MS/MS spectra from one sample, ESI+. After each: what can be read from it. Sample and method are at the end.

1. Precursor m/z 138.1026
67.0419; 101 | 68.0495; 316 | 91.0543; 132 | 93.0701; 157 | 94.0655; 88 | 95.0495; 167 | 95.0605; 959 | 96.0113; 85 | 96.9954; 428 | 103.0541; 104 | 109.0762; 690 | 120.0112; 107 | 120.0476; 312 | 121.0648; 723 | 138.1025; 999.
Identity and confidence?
C7H12N3+; most likely C7H11N3 as [M+H]+. No structure assigned. The spectrum may be mixed. RT 822 s. Energy setting: 53.

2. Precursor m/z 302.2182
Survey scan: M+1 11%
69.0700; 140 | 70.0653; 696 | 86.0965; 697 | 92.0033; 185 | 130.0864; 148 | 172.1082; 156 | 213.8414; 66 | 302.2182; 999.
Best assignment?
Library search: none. Tentative formulas, best first: C13H28N5O3+, score 0.52. The first would be C13H27N5O3 as [M+H]+. Assuming C13H28N5O3+: peaks explained: 172.1082 C7H14N3O2+, 130.0864 C6H12NO2+, 86.0965 C5H12N+, 70.0653 C4H8N+, 69.0700 C5H9+. RT 844 s. Energy setting: 53.

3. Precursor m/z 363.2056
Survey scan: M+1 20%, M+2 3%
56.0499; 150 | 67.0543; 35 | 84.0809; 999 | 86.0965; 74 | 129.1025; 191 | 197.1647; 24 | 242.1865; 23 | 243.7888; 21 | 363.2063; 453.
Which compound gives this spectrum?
C15H31N4O4S+; most likely C15H30N4O4S as [M+H]+. No structure assigned. RT 850 s. Energy setting: 53.
Peak assignments: m/z 56.0499 C3H6N+; m/z 84.0809 C5H10N+; m/z 86.0965 C5H12N+; m/z 129.1025 C6H13N2O+; m/z 363.2063 C15H31N4O4S+ precursor
Possible structures for C15H30N4O4S [M+H]+ (probability): Lys-Leu-Cys, CC(C)CC(NC(=O)C(N)CCCCN)C(=O)NC(CS)C(=O)O, p=0.27; none of these, p=0.73

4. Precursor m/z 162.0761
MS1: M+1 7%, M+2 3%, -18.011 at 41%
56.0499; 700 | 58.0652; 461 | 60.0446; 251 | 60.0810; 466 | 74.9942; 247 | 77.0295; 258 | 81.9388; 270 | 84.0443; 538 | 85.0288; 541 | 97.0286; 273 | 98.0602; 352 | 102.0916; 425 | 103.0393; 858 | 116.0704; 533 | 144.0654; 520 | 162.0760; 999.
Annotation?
Tentatively Glutamic acid gamma methyl ester, COC(=O)CCC(N)C(=O)O or a related isomer (C6H11NO4, [M+H]+). Class: Carboxylic acids and derivatives. RT 857 s. Energy setting: 53.
Peak assignments: m/z 56.0499 C3H6N+; m/z 58.0652 C3H8N+; m/z 60.0446 C2H6NO+; m/z 60.0810 C3H10N+; m/z 84.0443 C4H6NO+; m/z 85.0288 C4H5O2+; m/z 97.0286 C5H5O2+; m/z 98.0602 C5H8NO+; m/z 103.0393 C4H7O3+; m/z 116.0704 C5H10NO2+; m/z 144.0654 C6H10NO3+; m/z 162.0760 C6H12NO4+ precursor
Possible structures for C6H11NO4 [M+H]+ (probability): Glutamic acid gamma methyl ester, COC(=O)CCC(N)C(=O)O, p=0.31; methyl glutamate, COC(=O)C(N)CCC(=O)O, p=0.03; none of these, p=0.66

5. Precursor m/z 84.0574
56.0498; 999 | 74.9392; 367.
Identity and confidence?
Ion formula C3H6N3+; adduct and structure open. The spectrum may be mixed. RT 857 s. Energy setting: 53.

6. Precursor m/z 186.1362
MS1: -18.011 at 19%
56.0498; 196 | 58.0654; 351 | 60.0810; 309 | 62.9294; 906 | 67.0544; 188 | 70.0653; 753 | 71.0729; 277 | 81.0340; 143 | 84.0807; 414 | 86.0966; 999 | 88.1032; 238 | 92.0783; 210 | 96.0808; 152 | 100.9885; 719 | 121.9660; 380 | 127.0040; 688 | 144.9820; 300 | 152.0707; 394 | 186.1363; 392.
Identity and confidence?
Reads as multiply charged ion. This ion alone may not settle the call. RT 902 s. Energy setting: 53.

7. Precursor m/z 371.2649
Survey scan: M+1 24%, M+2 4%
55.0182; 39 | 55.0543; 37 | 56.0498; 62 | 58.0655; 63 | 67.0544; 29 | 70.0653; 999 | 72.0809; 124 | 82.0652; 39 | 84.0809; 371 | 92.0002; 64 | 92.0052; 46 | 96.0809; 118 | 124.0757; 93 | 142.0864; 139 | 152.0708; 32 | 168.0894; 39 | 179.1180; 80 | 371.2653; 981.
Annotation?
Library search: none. Tentative formulas, best first: C18H35N4O4+, score 0.73. The first would be C18H34N4O4 as [M+H]+. Assuming C18H35N4O4+: main product ions: 179.1180 C10H15N2O+, 142.0864 C7H12NO2+, 124.0757 C7H10NO+, 96.0809 C6H10N+, 84.0809 C5H10N+, 72.0809 C4H10N+, 70.0653 C4H8N+, 58.0655 C3H8N+, 56.0498 C3H6N+. RT 908 s. Energy setting: 53.

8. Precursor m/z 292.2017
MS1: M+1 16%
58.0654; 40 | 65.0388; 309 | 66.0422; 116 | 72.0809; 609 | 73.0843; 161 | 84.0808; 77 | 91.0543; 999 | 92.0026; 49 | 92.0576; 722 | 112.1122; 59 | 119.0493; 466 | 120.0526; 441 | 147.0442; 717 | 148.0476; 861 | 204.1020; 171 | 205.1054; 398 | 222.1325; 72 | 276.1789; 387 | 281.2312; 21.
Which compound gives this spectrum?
C16H26N3O2+; most likely C16H25N3O2 as [M+H]+. No structure assigned. This scan alone may not settle the call. RT 930 s. Energy setting: 53.
Peak assignments: m/z 65.0388 C5H5+; m/z 72.0809 C4H10N+; m/z 84.0808 C5H10N+; m/z 91.0543 C7H7+; m/z 112.1122 C7H14N+; m/z 119.0493 C8H7O+; m/z 147.0442 C9H7O2+; m/z 204.1020 C12H14NO2+
Possible structures for C16H25N3O2 [M+H]+ (probability): NCCCCNCCCNC(=O)C=Cc1ccc(O)cc1 (in silico), p=0.17; p-Coumaroyl spermidine, NCCCNCCCCNC(=O)C=Cc1ccc(O)cc1, p=0.12; none of these, p=0.71

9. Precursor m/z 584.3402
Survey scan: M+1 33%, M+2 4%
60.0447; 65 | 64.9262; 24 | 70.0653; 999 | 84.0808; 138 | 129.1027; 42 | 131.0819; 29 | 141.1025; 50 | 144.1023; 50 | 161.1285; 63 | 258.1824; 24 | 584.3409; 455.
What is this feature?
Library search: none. No formula scored well. Low-mass fragments fit 161.1285 C7H17N2O2+, 141.1025 C7H13N2O+, 84.0808 C5H10N+, 70.0653 C4H8N+, 60.0447 C2H6NO+. Commonly read as 70.0653 (proline immonium), though other structures fit. RT 943 s. Energy setting: 53.

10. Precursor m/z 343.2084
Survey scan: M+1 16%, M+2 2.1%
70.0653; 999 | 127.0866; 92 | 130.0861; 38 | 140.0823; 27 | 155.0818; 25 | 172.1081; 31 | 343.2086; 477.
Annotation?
C14H27N6O4+; most likely C14H26N6O4 as [M+H]+. No structure assigned. RT 963 s. Energy setting: 53.
Peak assignments: m/z 70.0653 C4H8N+; m/z 127.0866 C6H11N2O+; m/z 343.2086 C14H27N6O4+ precursor

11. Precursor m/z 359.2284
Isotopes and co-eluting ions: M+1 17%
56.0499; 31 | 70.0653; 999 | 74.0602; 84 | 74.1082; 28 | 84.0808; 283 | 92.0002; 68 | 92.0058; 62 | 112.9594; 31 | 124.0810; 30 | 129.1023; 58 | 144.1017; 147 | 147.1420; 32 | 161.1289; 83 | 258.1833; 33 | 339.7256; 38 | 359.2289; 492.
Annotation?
Best ion formula, uncertain: C16H31N4O5+. The call may need more than this one scan. RT 966 s. Energy setting: 53.
Peak assignments: m/z 70.0653 C4H8N+; m/z 74.0602 C3H8NO+; m/z 84.0808 C5H10N+; m/z 129.1023 C6H13N2O+; m/z 144.1017 C7H14NO2+; m/z 161.1289 C7H17N2O2+; m/z 359.2289 C16H31N4O5+ precursor

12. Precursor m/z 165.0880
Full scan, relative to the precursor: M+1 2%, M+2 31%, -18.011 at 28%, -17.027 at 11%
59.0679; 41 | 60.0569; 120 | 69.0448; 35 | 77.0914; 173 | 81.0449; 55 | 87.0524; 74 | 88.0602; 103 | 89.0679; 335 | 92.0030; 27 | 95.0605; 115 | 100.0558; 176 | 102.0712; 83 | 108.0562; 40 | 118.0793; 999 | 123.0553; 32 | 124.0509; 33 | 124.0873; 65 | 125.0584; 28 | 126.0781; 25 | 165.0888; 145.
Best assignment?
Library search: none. No formula scored well. Low-mass fragments fit 95.0605 C5H7N2+. RT 985 s. Energy setting: 53.

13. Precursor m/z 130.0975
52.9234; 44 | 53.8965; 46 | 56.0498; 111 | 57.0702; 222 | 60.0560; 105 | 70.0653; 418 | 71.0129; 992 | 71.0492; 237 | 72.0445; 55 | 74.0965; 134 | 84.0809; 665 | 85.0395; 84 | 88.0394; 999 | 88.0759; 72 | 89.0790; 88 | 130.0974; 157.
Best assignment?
Best ion formula, uncertain: C5H12N3O+. The spectrum may be mixed. RT 989 s. Energy setting: 53.

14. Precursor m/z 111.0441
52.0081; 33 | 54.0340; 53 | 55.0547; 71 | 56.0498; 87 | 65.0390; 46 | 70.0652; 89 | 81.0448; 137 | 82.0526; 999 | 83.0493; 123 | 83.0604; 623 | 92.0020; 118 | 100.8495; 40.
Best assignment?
Ion formula C6H7O2+; adduct and structure open. This ion alone may not settle the call. Much of the strong signal is not assigned to this ion. The spectrum may be mixed. RT 992 s. Energy setting: 53.

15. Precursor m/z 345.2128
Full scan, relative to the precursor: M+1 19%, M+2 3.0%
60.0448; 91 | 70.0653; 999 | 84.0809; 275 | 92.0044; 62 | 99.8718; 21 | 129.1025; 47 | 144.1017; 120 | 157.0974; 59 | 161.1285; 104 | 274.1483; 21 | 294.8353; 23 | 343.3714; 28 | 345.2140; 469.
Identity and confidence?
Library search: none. Tentative formulas, best first: C15H29N4O5+, score 0.74. The first would be C15H28N4O5 as [M+H]+. Assuming C15H29N4O5+: fragments: 161.1285 C7H17N2O2+, 157.0974 C7H13N2O2+, 144.1017 C7H14NO2+, 129.1025 C6H13N2O+, 84.0809 C5H10N+, 70.0653 C4H8N+, 60.0448 C2H6NO+. RT 999 s. Energy setting: 53.

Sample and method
Sample origin: Mus musculus
MS platform: Thermo Q Exactive Orbitrap
Run details: material: duodenum intestinal content; time: 4 h after injection; treatment: vehicle (saline); sample source: Intestinal content; chromatography: HILIC; Merck SeQuant ZIC-HILIC (150 x 2.1 mm, 5 µm); treatment group: Vehicle
Study: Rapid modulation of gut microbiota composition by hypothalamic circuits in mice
